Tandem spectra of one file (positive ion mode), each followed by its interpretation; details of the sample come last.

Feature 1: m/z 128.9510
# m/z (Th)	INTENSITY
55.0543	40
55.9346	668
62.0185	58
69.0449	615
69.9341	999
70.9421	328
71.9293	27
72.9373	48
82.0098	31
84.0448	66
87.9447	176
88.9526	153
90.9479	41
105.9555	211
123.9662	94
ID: Reads as inorganic or metal-containing ion. Estimated probability 0.80. Observed at 1119 s.

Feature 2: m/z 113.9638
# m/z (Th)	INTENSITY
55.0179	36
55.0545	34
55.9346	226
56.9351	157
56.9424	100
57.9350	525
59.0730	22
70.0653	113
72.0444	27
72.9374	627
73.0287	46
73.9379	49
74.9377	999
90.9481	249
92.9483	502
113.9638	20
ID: Reads as inorganic or metal-containing ion. Estimated probability 0.80. Observed at 1120 s.

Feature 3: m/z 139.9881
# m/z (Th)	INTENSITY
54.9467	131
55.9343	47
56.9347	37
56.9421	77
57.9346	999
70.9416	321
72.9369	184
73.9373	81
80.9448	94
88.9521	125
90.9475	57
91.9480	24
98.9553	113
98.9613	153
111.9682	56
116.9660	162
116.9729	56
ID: Reads as inorganic or metal-containing ion. Estimated probability 0.80. Observed at 1120 s.

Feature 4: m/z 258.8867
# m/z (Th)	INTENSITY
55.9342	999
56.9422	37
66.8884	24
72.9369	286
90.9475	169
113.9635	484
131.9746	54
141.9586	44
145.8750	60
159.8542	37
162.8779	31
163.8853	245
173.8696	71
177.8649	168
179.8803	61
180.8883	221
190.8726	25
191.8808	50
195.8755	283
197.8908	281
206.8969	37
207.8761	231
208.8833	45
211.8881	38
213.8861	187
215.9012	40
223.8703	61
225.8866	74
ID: Probably not a sample metabolite as such: iron adduct ion, FeC5HNO6S+. Estimated probability 0.90. Observed at 1120 s.

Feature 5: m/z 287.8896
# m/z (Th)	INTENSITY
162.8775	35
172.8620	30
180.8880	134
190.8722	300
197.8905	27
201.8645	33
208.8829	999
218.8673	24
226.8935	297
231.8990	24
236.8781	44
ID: Reads as inorganic or metal-containing ion. This scan alone may not settle the call. Estimated probability 0.78. Observed at 1120 s.

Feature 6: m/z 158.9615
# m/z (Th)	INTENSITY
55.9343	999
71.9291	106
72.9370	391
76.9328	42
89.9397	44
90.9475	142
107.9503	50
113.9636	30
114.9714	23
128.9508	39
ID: Reads as inorganic or metal-containing ion. Estimated probability 0.80. Observed at 1120 s.

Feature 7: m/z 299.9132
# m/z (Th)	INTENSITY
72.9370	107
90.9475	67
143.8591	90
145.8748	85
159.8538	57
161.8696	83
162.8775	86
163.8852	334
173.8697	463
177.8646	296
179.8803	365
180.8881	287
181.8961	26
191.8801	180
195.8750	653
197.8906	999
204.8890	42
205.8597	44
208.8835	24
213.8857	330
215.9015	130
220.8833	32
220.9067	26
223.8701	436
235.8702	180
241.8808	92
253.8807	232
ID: Reads as inorganic or metal-containing ion. Estimated probability 0.80. Observed at 1118 s.

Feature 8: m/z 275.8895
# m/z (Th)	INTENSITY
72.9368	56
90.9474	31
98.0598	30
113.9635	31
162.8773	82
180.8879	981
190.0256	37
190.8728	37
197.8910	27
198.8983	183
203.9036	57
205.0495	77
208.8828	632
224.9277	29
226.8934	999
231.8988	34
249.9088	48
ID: Reads as inorganic or metal-containing ion. Estimated probability 0.80. Observed at 1118 s.

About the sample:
Source: Piper
MS platform: Orbitrap ID-X
Preparation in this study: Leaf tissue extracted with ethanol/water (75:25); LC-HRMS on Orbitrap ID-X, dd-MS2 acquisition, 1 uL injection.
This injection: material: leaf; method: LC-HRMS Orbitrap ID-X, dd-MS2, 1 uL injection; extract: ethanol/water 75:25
Title: Piper Plants LC-HRMS Screening
